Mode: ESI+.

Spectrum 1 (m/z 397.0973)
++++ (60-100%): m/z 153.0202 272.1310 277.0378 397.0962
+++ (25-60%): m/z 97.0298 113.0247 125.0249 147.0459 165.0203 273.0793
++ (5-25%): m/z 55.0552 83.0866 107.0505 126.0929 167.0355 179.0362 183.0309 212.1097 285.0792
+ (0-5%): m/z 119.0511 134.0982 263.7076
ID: C21H17O8+; most likely C21H16O8 as [M+H]+. No structure assigned. This scan alone may not settle the call. Retention 313 s.

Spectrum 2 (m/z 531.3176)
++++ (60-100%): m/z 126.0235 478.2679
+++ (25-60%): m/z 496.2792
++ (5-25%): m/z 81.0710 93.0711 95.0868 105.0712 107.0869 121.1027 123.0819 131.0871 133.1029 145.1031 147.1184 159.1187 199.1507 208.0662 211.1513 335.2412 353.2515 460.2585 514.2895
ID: Best ion formula, uncertain: C26H47N2O7S+. Class: Steroids and steroid derivatives. Retention 314 s.
Candidates for C26H43NO7S [M+NH4]+, with the chance of each: CC(CCC(=O)NCCS(=O)(=O)O)C1CCC2C3C(=O)C(O)C4CC(O)CCC4(C)C3CCC12C (in silico) (0.14); something else (0.86)

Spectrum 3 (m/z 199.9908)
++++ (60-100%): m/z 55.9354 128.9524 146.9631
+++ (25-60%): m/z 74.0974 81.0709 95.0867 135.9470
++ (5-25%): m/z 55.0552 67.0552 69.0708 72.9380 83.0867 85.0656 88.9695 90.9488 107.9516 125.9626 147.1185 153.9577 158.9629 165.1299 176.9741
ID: Probably not a sample metabolite as such: iron adduct ion, FeC5H8N2O3+. Retention 314 s.

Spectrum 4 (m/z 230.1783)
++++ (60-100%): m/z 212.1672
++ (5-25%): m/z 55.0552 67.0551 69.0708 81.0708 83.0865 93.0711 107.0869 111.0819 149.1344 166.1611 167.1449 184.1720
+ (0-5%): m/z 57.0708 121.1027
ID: C12H24NO3+; most likely C12H23NO3 as [M+H]+. No structure assigned. This scan alone may not settle the call. Retention 314 s.

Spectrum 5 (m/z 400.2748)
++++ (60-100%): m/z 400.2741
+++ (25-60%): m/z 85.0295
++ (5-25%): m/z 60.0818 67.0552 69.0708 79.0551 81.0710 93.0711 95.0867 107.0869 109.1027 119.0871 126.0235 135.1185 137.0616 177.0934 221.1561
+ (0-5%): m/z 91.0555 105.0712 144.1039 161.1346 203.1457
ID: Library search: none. No confident formula. By mass alone: 95.0867 C7H11+, 93.0711 C7H9+, 85.0295 C4H5O2+, 81.0710 C6H9+, 79.0551 C6H7+, 69.0708 C5H9+, 67.0552 C5H7+, 60.0818 C3H10N+. Often a marker: 85.0295 (the acylcarnitine marker); isomers are possible. Retention 315 s.

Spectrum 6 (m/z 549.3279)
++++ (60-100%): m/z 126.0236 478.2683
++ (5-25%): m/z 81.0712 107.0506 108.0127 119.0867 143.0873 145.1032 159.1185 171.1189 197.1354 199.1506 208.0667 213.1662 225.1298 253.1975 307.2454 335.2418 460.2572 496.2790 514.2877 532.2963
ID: C26H49N2O8S+; most likely C26H45NO8S as [M+NH4]+. No structure assigned. Class: Steroids and steroid derivatives. Retention 315 s.
Candidates for C26H45NO8S [M+NH4]+, with the chance of each: CC(CCC(=O)NCCS(=O)(=O)O)C1CCC2(O)C3C(O)CC4CC(O)CC(O)C4(C)C3CCC12C (0.07); CC(CCC(=O)NCCS(=O)(=O)O)C1CCC2C3C(O)CC4C(O)C(O)CCC4(C)C3CC(O)C12C (0.04); something else (0.89)

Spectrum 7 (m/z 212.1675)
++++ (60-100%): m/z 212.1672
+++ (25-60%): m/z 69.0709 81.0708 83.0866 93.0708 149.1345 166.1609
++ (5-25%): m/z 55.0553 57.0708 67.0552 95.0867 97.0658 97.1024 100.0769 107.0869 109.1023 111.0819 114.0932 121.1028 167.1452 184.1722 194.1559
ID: Best ion formula, uncertain: C12H22NO2+. This scan alone may not settle the call. Retention 315 s.
Candidates, with the chance of each: azacyclotridecane-2,13-dione, O=C1CCCCCCCCCCC(=O)N1 as [M+H]+ (0.11); 12-amino-12-oxododecanoic acid, NC(=O)CCCCCCCCCCC(=O)O as [M+H-H2O]+ (in silico) (0.07); something else (0.82)

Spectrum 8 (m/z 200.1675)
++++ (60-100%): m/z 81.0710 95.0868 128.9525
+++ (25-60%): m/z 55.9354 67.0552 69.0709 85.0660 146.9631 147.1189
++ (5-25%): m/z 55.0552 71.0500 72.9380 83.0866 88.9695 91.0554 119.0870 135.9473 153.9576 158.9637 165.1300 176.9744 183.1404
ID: Best ion formula, uncertain: C11H22NO2+. This scan alone may not settle the call. Retention 315 s.

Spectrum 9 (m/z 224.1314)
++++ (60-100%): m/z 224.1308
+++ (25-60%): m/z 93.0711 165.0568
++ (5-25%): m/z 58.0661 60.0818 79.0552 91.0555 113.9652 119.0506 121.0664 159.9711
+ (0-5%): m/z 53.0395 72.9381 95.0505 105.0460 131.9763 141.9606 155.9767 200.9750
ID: Ion formula C12H18NO3+; adduct and structure open. This scan alone may not settle the call. Retention 316 s.

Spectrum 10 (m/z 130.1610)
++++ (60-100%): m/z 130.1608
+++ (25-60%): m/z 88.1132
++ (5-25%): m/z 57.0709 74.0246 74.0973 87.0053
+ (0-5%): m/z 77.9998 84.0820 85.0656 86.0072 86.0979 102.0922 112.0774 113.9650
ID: Ion formula C8H20N+; adduct and structure open. Class: Organonitrogen compounds. This scan alone may not settle the call. Retention 317 s.

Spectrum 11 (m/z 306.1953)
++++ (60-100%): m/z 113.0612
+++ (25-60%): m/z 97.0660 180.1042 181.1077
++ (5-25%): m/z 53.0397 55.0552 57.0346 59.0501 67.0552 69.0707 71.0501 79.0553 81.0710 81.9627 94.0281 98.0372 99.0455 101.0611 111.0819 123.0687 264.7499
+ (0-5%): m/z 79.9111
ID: Best ion formula, uncertain: C14H28NO6+. This scan alone may not settle the call. Retention 318 s.

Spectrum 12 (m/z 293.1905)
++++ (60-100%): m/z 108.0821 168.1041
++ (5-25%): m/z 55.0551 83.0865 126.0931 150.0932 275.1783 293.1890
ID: Best ion formula, uncertain: C16H25N2O3+. This scan alone may not settle the call. Retention 319 s.

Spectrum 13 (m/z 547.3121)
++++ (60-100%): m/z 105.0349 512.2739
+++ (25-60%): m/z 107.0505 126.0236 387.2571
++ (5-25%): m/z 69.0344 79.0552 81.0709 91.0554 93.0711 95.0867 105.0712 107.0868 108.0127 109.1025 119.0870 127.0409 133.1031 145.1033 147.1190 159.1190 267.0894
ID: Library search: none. No confident formula. Losses from the precursor: H2O + NH3 to 512.2739. By mass alone: 109.1025 C8H13+, 107.0868 C8H11+, 95.0867 C7H11+, 93.0711 C7H9+, 81.0709 C6H9+, 79.0552 C6H7+. Retention 319 s.

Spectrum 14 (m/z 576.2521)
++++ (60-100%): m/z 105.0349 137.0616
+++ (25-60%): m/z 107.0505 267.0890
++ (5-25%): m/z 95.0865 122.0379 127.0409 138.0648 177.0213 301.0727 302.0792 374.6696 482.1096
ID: Best ion formula, uncertain: C29H38NO11+. Retention 319 s.

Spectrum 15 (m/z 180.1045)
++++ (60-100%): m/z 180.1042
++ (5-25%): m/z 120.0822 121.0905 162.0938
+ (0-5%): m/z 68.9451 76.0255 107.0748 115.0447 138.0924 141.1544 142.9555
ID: C10H14NO2+; most likely C10H13NO2 as [M+H]+. No structure assigned. Class: Pyridines and derivatives. Retention 320 s.

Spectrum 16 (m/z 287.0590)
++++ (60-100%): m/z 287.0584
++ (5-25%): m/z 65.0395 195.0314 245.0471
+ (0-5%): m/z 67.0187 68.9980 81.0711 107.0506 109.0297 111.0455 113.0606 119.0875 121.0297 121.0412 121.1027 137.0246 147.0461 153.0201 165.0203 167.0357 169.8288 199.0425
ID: Best ion formula, uncertain: C15H11O6+. This scan alone may not settle the call. Retention 322 s.

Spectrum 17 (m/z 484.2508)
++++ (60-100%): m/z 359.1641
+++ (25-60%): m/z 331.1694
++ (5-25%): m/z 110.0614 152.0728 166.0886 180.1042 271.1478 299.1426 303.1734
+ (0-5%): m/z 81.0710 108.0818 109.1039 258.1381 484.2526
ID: C26H34N3O6+; most likely C26H33N3O6 as [M+H]+. No structure assigned. This scan alone may not settle the call. Retention 323 s.

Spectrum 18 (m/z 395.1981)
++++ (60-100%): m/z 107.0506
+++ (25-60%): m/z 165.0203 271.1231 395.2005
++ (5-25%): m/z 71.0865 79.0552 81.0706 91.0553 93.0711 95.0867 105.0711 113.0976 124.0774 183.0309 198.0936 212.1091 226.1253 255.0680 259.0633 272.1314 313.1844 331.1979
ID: C23H27N2O4+; most likely C23H26N2O4 as [M+H]+. No structure assigned. This scan alone may not settle the call. Retention 323 s.

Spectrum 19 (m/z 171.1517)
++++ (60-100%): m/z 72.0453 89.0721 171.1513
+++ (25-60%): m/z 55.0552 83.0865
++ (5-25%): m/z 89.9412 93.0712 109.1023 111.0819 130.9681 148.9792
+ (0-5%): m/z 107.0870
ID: Best ion formula, uncertain: C9H19N2O+. This scan alone may not settle the call. Retention 323 s.
Candidates for C9H18N2O [M+H]+, with the chance of each: 3-Cyclohexyl-1,1-dimethylurea, CN(C)C(=O)NC1CCCCC1 (0.36); something else (0.64)

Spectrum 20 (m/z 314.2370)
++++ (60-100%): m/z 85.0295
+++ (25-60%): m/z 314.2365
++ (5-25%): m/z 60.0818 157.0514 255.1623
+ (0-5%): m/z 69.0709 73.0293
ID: Best ion formula, uncertain: C17H32NO4+. This scan alone may not settle the call. Retention 324 s.

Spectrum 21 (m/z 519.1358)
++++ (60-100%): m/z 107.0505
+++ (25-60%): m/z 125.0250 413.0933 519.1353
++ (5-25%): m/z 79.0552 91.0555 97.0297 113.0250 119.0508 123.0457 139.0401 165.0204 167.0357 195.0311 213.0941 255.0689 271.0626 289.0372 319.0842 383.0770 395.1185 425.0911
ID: Probably not a sample metabolite as such: calcium adduct ion, CaC18H29N3O12+. Retention 325 s.

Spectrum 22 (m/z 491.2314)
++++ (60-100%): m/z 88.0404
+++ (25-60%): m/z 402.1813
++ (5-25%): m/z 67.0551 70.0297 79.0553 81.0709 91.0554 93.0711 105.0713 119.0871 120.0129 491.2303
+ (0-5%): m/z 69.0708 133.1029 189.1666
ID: C22H39N2O6S2+; most likely C22H38N2O6S2 as [M+H]+. No structure assigned. Retention 326 s.

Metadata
Organism: Mus musculus
MS platform: Q Exactive
Study: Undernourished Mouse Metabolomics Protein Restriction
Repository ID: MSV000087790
